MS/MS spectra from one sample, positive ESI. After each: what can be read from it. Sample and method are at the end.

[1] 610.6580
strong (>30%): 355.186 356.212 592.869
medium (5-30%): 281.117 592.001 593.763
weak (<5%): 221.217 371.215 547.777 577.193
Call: Likely siloxane background ion. This scan alone may not settle the call. tR 4058 s.

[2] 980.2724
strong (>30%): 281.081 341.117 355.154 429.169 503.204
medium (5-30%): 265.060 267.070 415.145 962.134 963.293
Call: Likely siloxane background ion. This scan alone may not settle the call. tR 4061 s.

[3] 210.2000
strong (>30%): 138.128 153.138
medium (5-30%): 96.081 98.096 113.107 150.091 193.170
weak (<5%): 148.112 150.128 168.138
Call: No confident formula. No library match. tR 4065 s.

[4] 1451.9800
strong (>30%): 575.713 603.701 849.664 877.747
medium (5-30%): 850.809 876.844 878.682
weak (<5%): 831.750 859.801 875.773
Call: Ion formula probably C79H146NaO17P2+. This scan alone may not settle the call. Some main peaks are unassigned, so the spectrum may be mixed. tR 4067 s.

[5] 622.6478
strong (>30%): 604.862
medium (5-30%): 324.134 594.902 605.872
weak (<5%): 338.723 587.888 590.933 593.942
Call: Ion formula probably C41H84NO2+. This scan alone may not settle the call. tR 4071 s.

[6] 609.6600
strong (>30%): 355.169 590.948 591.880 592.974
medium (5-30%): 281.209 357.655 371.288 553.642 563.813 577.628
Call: Likely inorganic or metal-containing ion. This scan alone may not settle the call. tR 4071 s.

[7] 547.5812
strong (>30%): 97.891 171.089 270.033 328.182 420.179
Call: Ion formula probably C38H75O+. This scan alone may not settle the call. tR 4073 s.

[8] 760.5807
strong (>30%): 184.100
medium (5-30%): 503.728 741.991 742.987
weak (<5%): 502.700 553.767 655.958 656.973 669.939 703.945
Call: Ion formula probably C42H83NO8P+. Class: Glycerophospholipids. tR 4080 s.

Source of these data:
Species: Homo sapiens
Instrument: LTQ Orbitrap Velos
Treatment: mock infection
Time: 12 h
Method: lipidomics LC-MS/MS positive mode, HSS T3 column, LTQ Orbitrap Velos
Material: primary human airway epithelial cells
Data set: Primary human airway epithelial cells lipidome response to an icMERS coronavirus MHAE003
